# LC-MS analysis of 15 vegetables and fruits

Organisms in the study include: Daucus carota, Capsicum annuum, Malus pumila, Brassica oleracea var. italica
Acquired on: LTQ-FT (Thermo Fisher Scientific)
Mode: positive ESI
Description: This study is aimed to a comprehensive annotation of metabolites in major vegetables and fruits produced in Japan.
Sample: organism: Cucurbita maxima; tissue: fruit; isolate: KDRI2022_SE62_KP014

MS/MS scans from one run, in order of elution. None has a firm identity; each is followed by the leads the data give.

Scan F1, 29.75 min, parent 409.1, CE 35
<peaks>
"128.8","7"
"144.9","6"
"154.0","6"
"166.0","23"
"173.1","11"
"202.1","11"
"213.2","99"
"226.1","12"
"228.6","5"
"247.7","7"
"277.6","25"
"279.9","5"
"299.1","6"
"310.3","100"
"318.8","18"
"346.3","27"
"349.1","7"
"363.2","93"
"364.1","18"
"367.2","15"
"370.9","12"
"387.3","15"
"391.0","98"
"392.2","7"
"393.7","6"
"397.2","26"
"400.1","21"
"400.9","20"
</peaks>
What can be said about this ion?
Tentative composition C20H25O9+. This spectrum alone may not be enough to confirm it.

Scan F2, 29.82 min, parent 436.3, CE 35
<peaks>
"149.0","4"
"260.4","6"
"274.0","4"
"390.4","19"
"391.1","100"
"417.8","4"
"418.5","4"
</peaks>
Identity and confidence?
Tentative composition C26H46NO4+. This spectrum alone may not be enough to confirm it.

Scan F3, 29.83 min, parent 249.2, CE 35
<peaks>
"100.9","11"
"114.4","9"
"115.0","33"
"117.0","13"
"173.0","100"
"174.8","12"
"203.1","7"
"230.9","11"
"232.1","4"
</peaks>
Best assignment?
Tentative composition C13H29O4+. This spectrum alone may not be enough to confirm it.

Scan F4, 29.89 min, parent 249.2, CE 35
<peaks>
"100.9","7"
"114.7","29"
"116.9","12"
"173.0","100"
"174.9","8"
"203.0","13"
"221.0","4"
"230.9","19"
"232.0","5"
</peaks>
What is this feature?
Tentative composition C13H29O4+. This spectrum alone may not be enough to confirm it.

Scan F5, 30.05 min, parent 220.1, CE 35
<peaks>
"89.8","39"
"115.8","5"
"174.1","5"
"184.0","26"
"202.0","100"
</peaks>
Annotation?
Tentative composition C9H18NO5+. This spectrum alone may not be enough to confirm it.

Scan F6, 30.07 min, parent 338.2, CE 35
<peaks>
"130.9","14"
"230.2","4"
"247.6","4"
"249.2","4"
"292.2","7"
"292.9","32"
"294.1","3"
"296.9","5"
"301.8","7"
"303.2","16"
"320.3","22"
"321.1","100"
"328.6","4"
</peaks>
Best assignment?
Tentative composition C14H28NO8+. This spectrum alone may not be enough to confirm it.

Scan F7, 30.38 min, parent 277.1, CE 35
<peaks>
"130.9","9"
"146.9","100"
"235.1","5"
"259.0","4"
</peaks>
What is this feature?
Tentative composition C14H17N2O4+. This spectrum alone may not be enough to confirm it.

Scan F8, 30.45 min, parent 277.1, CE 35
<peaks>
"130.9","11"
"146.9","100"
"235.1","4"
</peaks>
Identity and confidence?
Tentative composition C14H17N2O4+. This spectrum alone may not be enough to confirm it.
